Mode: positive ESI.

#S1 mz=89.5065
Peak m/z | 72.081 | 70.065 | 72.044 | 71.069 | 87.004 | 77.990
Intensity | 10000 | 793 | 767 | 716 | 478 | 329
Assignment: No confident match or formula. tR 6.1 min.

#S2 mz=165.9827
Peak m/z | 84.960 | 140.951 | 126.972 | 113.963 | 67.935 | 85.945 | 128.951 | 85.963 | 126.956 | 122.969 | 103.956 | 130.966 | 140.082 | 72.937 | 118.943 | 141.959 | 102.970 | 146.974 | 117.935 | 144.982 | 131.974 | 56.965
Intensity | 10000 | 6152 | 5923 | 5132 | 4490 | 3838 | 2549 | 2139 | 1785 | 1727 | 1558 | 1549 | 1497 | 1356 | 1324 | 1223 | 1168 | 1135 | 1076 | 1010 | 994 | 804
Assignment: Likely inorganic or metal-containing ion. Confidence 0.80. tR 6.1 min.

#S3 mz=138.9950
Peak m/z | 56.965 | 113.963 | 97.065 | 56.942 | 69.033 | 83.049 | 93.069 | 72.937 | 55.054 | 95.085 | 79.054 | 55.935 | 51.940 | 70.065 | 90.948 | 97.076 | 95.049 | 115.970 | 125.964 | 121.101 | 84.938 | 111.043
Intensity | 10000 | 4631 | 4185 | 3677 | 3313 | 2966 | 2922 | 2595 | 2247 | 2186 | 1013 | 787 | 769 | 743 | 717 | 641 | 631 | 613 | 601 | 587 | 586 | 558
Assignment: Likely inorganic or metal-containing ion. This scan alone may not settle the call. Confidence 0.78. tR 6.1 min.

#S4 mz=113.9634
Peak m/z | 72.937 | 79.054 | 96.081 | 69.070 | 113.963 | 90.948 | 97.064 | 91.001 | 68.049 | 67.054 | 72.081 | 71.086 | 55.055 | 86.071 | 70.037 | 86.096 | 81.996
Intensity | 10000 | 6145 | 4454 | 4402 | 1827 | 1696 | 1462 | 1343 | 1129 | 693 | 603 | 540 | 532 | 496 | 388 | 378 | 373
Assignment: Likely iron adduct ion: FeC2H4NO+. Confidence 0.97. tR 6.0 min.

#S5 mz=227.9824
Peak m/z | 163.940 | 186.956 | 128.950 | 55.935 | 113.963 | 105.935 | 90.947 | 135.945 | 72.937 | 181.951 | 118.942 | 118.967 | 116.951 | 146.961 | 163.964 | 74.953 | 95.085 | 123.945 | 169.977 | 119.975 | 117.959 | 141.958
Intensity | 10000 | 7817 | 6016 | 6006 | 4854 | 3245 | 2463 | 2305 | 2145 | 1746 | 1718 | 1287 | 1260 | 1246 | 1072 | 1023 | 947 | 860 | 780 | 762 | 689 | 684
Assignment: Likely inorganic or metal-containing ion. Confidence 0.80. tR 6.1 min.

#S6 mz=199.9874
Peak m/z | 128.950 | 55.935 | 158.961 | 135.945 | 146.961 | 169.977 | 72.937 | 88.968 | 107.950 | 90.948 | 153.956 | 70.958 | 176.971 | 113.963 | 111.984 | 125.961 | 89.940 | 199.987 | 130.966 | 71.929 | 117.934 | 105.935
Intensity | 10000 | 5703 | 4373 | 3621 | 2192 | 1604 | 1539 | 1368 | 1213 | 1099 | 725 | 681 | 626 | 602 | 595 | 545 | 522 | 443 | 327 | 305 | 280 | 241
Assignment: Likely inorganic or metal-containing ion. Confidence 0.80. tR 5.9 min.

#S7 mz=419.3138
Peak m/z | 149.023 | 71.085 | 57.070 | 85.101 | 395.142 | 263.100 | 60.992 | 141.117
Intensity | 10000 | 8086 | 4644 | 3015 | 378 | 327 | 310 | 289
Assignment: Ion C26H43O4+, likely [M+H]+ of C26H42O4; structure open. Confidence 0.98. tR 6.0 min.
Fragment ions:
  149.023 C8H5O3+
  85.101 C6H13+
  71.085 C5H11+
  57.070 C4H9+
Possible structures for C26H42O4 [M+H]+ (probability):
  Diisononyl phthalate, CC(C)CCCCCCOC(=O)c1ccccc1C(=O)OCCCCCCC(C)C: 0.30
  Bis(3,5,5-trimethylhexyl) phthalate, CC(CCOC(=O)c1ccccc1C(=O)OCCC(C)CC(C)(C)C)CC(C)(C)C: 0.05
  bis(2,4-dimethylheptyl) benzene-1,2-dicarboxylate, CCCC(C)CC(C)COC(=O)c1ccccc1C(=O)OCC(C)CC(C)CCC: 0.03
  something else: 0.62

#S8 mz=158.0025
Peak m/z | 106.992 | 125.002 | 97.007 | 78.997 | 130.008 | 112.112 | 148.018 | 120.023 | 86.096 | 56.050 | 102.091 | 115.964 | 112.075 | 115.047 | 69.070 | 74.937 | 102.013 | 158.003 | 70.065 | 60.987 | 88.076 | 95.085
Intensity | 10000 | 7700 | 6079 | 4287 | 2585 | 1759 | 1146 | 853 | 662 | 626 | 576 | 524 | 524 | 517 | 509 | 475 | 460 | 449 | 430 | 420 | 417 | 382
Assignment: Mass differences fit CO to 130.008. tR 6.0 min.

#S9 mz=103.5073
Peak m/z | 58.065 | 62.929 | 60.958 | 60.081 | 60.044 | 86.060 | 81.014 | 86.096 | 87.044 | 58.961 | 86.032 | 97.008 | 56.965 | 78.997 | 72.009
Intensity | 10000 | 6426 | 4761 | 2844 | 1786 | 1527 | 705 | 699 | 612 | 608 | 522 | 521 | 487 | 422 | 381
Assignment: No confident match or formula. tR 6.0 min.

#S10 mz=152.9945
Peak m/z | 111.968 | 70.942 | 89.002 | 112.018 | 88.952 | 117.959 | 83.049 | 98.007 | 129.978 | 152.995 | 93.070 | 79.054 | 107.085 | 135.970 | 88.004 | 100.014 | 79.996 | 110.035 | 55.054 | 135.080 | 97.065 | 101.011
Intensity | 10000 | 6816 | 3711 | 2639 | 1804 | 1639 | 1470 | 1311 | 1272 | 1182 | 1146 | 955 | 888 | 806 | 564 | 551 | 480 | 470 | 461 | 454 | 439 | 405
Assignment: Not annotated. tR 6.0 min.

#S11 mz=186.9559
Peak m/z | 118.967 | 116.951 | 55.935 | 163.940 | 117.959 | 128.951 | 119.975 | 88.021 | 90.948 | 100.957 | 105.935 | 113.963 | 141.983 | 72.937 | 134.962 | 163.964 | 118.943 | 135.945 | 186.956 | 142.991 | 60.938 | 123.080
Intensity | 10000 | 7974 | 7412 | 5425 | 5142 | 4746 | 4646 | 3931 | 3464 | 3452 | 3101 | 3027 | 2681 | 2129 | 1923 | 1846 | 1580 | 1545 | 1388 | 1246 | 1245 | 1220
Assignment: Likely inorganic or metal-containing ion. Confidence 0.80. tR 6.0 min.

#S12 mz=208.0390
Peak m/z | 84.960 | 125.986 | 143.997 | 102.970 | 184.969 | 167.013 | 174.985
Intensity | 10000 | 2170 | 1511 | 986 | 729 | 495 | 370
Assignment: Likely inorganic or metal-containing ion. Confidence 0.80. tR 6.1 min.

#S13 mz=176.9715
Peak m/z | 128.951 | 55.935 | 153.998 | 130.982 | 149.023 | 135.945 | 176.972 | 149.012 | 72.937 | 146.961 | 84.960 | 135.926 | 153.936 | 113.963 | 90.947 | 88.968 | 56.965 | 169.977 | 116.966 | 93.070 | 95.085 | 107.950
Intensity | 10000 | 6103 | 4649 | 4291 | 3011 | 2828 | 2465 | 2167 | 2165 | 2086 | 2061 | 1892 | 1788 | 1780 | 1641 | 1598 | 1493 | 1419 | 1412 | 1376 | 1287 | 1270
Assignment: Likely inorganic or metal-containing ion. Confidence 0.80. tR 6.1 min.

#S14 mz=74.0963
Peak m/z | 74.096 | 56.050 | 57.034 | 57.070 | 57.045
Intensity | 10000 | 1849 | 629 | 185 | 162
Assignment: Tentative composition C4H12N+. tR 6.0 min.

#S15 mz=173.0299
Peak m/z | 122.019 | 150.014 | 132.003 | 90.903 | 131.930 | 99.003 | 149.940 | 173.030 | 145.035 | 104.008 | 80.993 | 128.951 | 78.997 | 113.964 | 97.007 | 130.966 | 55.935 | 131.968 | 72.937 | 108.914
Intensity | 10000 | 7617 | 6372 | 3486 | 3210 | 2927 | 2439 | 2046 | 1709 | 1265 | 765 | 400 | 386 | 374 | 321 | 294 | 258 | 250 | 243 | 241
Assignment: Likely inorganic or metal-containing ion. Confidence 0.80. tR 6.0 min.

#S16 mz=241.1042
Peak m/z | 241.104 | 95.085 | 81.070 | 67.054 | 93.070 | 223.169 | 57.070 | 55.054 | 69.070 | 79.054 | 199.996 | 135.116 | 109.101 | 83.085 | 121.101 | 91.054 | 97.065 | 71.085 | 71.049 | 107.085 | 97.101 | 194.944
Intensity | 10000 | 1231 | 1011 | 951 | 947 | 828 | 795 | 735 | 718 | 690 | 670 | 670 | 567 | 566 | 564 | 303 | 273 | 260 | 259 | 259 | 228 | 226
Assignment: Tentative composition C10H18NaO5+. Confidence 0.71. tR 6.0 min.
Fragment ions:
  241.104 C10H18NaO5+ precursor
  121.101 C9H13+
  109.101 C8H13+
  107.085 C8H11+
  97.101 C7H13+
  97.065 C6H9O+
  95.085 C7H11+
  93.070 C7H9+
  91.054 C7H7+
  83.085 C6H11+
  81.070 C6H9+
  79.054 C6H7+
  71.085 C5H11+
  71.049 C4H7O+
  69.070 C5H9+
  67.054 C5H7+
  57.070 C4H9+
  55.054 C4H7+

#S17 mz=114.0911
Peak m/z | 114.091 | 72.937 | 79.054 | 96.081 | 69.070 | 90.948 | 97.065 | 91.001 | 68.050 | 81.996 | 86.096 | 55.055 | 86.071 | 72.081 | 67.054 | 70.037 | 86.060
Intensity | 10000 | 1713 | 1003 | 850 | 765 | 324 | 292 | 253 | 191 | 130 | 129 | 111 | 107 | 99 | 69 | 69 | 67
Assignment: Ion C6H12NO+, likely [M+H]+ of C6H11NO; structure open. Confidence 0.76. tR 6.0 min.
Fragment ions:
  114.091 C6H12NO+ precursor
  97.065 C6H9O+ loss of NH3
  96.081 C6H10N+ loss of H2O
  86.096 C5H12N+ loss of CO
  79.054 C6H7+ loss of H2O + NH3
  72.081 C4H10N+ loss of C2H2O
  69.070 C5H9+ loss of CH3NO
  68.050 C4H6N+ loss of C2H6O
  67.054 C5H7+ loss of CH5NO
  55.055 C4H7+ loss of C2H5NO
Possible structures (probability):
  Caprolactam, OC1=NCCCCC1 as [M+H]+: 0.33
  Aminocaproic acid, NCCCCCC(=O)O as [M+H-H2O]+: 0.04
  something else: 0.63

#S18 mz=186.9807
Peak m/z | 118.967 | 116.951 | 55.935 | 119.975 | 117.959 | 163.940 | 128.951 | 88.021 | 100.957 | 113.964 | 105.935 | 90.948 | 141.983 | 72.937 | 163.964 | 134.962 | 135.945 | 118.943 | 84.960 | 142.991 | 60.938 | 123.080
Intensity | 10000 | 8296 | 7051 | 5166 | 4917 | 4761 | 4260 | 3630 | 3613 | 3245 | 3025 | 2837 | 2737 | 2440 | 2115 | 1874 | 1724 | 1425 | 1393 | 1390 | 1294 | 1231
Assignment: Likely inorganic or metal-containing ion. Confidence 0.80. tR 6.0 min.

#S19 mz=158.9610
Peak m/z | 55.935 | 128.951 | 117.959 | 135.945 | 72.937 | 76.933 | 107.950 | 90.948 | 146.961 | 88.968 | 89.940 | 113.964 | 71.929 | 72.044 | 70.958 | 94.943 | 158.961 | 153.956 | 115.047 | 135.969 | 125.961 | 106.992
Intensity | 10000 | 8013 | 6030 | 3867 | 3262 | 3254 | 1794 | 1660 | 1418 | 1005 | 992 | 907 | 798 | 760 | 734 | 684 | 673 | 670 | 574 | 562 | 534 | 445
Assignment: Likely inorganic or metal-containing ion. Confidence 0.80. tR 6.1 min.

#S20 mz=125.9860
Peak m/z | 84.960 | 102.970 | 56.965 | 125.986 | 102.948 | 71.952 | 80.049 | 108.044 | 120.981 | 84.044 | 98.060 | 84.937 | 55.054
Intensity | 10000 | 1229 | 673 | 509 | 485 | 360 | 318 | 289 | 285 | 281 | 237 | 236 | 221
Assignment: Likely calcium adduct ion: CaC3H4NO2+. Confidence 0.65. tR 6.1 min.

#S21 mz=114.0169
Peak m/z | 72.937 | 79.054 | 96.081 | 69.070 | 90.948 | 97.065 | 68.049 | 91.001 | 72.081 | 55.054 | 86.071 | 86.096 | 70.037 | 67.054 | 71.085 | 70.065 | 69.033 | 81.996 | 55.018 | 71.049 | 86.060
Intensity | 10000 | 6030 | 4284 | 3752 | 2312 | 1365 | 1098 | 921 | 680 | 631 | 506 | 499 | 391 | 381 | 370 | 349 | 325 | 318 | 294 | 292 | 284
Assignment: No annotation. tR 6.0 min.

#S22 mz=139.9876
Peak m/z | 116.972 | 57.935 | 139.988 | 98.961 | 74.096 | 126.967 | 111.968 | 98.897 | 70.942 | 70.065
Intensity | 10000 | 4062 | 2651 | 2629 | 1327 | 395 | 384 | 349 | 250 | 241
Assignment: Likely inorganic or metal-containing ion. This scan alone may not settle the call. Confidence 0.78. tR 5.9 min.

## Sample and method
Instrument: Q Exactive
Run type: pooled QC
Method: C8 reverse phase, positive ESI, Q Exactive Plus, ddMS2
Dataset: Mice GIMap Stomach Positive
